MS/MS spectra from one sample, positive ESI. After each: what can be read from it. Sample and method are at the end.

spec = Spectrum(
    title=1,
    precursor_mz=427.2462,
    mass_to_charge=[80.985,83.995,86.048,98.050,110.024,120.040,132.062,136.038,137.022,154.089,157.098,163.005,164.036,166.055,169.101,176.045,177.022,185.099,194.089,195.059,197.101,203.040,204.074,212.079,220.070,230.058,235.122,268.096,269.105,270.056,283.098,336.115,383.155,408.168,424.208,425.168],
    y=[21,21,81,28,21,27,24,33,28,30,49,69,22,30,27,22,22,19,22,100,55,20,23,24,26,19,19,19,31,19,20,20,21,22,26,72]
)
By mass alone: 169.101 C13H13+, 110.024 C5H4NO2+. Elutes at 3.2 min.

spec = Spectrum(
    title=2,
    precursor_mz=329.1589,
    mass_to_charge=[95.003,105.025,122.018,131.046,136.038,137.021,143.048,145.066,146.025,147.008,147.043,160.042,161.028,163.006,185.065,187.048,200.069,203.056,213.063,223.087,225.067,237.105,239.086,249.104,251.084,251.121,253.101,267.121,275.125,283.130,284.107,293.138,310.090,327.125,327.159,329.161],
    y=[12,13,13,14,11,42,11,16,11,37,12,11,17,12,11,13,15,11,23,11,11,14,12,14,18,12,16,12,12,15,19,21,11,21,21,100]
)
Neutral losses: 2 H2O to 293.138, 3 H2O to 275.125. Elutes at 3.3 min.

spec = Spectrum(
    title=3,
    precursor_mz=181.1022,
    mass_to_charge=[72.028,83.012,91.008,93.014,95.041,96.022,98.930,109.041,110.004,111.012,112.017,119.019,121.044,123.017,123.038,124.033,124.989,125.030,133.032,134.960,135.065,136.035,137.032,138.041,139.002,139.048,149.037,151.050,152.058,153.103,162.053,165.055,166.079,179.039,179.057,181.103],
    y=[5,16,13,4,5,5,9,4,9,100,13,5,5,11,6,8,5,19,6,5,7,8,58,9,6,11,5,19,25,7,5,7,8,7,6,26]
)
No confident match or formula. Elutes at 3.3 min.

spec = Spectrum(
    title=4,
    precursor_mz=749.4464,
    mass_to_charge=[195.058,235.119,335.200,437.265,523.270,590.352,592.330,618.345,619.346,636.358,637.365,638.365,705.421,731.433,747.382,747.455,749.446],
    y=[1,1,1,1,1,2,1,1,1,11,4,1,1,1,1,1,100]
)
Ranked ion formulas (unconfirmed): C36H65N2O14+ (87% of fragment height). Elutes at 4.3 min.

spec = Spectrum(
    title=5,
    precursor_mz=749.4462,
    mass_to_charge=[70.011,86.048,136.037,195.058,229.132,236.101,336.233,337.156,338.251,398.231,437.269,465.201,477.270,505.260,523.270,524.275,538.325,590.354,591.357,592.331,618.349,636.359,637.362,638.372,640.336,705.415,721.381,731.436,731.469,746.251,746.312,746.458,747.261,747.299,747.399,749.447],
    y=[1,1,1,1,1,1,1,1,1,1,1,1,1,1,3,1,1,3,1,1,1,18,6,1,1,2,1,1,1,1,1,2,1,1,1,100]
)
Unassigned. Elutes at 4.4 min.

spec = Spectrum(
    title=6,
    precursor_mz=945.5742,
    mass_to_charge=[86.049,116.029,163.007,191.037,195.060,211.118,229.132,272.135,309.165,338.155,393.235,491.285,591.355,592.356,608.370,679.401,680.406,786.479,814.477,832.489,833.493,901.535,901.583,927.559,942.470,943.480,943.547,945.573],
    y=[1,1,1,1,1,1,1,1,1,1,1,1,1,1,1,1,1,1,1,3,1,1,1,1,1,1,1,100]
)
Neutral losses: H2O to 927.559, CO2 to 901.583. Elutes at 4.4 min.

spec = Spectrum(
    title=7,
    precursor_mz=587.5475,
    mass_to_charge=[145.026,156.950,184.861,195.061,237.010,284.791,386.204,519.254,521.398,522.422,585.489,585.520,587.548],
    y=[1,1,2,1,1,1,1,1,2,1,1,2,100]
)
Likely inorganic or metal-containing ion. A better scan would help confirm this. Elutes at 7.0 min.

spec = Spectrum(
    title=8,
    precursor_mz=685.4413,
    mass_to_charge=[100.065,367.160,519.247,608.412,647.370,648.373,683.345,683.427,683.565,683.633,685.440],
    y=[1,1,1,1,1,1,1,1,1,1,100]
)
Ion formula probably C42H63NaO4P+. This ion alone may not settle the call. Elutes at 7.9 min.

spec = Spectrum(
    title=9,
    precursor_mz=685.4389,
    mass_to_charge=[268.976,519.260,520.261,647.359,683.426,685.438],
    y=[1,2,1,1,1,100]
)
Ion formula probably C42H63NaO4P+. This ion alone may not settle the call. Elutes at 7.9 min.

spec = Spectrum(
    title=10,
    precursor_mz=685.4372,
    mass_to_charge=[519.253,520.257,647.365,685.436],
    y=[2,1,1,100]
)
Ion formula probably C42H63NaO4P+. This ion alone may not settle the call. Elutes at 7.9 min.

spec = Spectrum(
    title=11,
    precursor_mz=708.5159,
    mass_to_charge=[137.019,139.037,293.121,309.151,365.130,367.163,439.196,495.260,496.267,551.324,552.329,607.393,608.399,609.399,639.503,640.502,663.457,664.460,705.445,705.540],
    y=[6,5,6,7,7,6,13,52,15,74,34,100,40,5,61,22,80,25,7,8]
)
Ranked ion formulas (unconfirmed): C37H75NO9P+ (77% of fragment height). Neutral losses: C2H7N to 663.457. Elutes at 8.1 min.

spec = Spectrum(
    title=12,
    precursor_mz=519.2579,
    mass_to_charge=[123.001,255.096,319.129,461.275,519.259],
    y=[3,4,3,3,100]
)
Ion formula probably C26H40NaO9+. A better scan would help confirm this. Elutes at 8.7 min.

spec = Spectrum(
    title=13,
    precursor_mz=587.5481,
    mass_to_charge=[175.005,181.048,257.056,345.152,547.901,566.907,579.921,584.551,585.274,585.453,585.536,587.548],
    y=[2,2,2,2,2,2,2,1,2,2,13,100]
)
Likely inorganic or metal-containing ion. A better scan would help confirm this. Elutes at 8.9 min.

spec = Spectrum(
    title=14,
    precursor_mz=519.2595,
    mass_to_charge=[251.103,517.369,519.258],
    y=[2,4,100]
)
Ion formula probably C26H40NaO9+. A better scan would help confirm this. Elutes at 8.9 min.

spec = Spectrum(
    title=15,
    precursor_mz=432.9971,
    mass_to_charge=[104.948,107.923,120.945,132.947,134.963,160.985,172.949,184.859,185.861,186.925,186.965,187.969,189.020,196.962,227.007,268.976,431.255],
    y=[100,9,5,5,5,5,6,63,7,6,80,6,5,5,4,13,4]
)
Likely inorganic or metal-containing ion. Elutes at 9.2 min.

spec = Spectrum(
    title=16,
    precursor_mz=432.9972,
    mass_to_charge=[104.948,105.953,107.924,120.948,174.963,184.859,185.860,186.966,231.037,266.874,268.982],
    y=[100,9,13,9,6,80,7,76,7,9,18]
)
Likely inorganic or metal-containing ion. Elutes at 9.2 min.

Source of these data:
The study covers: Paenibacillus peoriae KCTC 3763, Pseudomonas fluorescens
Mass spectrometer: impact HD
Preparation in this study: Extraction with 50% methanol-water; UPLC with Kinetex 1.7 um C18 column (50x2.1 mm); Bruker Maxis Impact Q-TOF, ESI positive mode, MS/MS.
Time: day 2
Extract: 50% methanol in water
Material: ground coffee culture extract
Study: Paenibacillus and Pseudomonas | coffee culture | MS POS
